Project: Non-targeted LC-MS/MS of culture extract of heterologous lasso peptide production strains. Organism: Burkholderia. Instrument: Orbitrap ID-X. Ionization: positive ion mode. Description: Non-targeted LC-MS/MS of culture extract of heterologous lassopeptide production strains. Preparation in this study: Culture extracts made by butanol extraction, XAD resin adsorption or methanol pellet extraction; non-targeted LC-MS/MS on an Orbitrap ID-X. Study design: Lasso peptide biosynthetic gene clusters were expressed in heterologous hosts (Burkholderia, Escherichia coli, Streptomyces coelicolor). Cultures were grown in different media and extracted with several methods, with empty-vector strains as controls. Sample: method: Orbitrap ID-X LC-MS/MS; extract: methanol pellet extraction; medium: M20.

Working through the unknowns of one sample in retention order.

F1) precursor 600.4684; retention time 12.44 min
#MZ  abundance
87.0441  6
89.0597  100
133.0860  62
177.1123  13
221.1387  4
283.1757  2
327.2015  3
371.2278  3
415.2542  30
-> [M+NH4]+ of C30H62O10; probably Polidocanol, CCCCCCCCCCCCOCCOCCOCCOCCOCCOCCOCCOCCOCCO or a near isomer. Likely class: Organooxygen compounds. (p = 0.86).
Chance of each structure for C30H62O10 [M+NH4]+: Polidocanol, CCCCCCCCCCCCOCCOCCOCCOCCOCCOCCOCCOCCOCCO (0.86); not listed (0.14)
Peak assignments: 87.0441: C4H7O2+; 89.0597: C4H9O2+; 133.0860: C6H13O3+; 177.1123: C8H17O4+; 415.2542: C18H39O10+ (C12H27N lost)

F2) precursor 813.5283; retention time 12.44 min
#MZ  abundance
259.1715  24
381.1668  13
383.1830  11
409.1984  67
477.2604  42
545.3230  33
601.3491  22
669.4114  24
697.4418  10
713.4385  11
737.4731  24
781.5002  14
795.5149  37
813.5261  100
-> Precursor loses H2O to 795.5149, CH4O to 781.5002.

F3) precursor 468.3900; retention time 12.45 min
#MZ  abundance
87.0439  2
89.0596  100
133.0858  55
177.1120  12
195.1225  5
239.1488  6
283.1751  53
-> Likely formula C24H50O7 ([M+NH4]+, ion C24H54NO7+). Likely class: Organooxygen compounds. (p = 0.84).
Chance of each structure for C24H50O7 [M+NH4]+: Hexaethylene glycol monododecyl ether, CCCCCCCCCCCCOCCOCCOCCOCCOCCOCCO (0.38); CCCCCCCCCCC(C)OCCOCCOCCOCCOCCOCCO (in silico) (0.05); not listed (0.57)
Peak assignments: 195.1225: C8H19O5+; 239.1488: C10H23O6+; 283.1751: C12H27O7+ (C12H27N lost)

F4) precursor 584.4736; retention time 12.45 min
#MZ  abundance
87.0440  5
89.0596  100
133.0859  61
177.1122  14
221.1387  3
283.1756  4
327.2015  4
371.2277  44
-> Tentatively CCCCCCCCCCCCCCOCCOCCOCCOCCOCCOCCOCCOCCO or a related isomer (C30H62O9, [M+NH4]+). Likely class: Organooxygen compounds. (p = 0.60).
Chance of each structure for C30H62O9 [M+NH4]+: CCCCCCCCCCCCCCOCCOCCOCCOCCOCCOCCOCCOCCO (0.60); not listed (0.40)
Peak assignments: 87.0440: C4H7O2+; 89.0596: C4H9O2+; 133.0859: C6H13O3+; 177.1122: C8H17O4+; 283.1756: C12H27O7+; 371.2277: C16H35O9+

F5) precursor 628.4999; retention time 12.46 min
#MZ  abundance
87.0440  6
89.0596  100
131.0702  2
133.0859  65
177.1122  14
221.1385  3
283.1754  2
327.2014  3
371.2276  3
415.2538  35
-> Tentatively CCCCCCCCCCCCCCOCCOCCOCCOCCOCCOCCOCCOCCOCCO or a related isomer (C32H66O10, [M+NH4]+). Likely class: Organooxygen compounds. (p = 0.66).
Chance of each structure for C32H66O10 [M+NH4]+: CCCCCCCCCCCCCCOCCOCCOCCOCCOCCOCCOCCOCCOCCO (0.66); not listed (0.34)
Peak assignments: 87.0440: C4H7O2+; 89.0596: C4H9O2+; 133.0859: C6H13O3+; 177.1122: C8H17O4+; 415.2538: C18H39O10+

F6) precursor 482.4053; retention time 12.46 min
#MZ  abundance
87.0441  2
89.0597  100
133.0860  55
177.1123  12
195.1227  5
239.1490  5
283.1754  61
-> Likely formula C25H52O7 ([M+NH4]+, ion C25H56NO7+). Likely class: Organooxygen compounds. (p = 0.89).
Chance of each structure for C25H52O7 [M+NH4]+: CCCCCCCCCCCCCOCCOCCOCCOCCOCCOCCO (0.27); CCCCCCCCCCCC(C)OCCOCCOCCOCCOCCOCCO (in silico) (0.08); not listed (0.65)
Peak assignments: 195.1227: C8H19O5+; 239.1490: C10H23O6+; 283.1754: C12H27O7+ (C13H29N lost)

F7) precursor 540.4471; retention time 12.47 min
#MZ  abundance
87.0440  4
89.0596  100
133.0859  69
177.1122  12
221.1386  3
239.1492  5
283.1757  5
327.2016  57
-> Tentatively CCCCCCCCCCCCCCOCCOCCOCCOCCOCCOCCOCCO or a related isomer (C28H58O8, [M+NH4]+). Likely class: Organooxygen compounds. (p = 0.61).
Chance of each structure for C28H58O8 [M+NH4]+: CCCCCCCCCCCCCCOCCOCCOCCOCCOCCOCCOCCO (0.61); not listed (0.39)
Peak assignments: 239.1492: C10H23O6+; 283.1757: C12H27O7+; 327.2016: C14H31O8+

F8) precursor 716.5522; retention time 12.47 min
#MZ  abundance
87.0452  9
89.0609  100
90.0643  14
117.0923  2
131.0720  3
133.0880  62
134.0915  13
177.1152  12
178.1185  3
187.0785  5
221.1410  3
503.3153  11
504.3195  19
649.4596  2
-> Ion formula probably C36H78NO12+. A better scan would help confirm this.
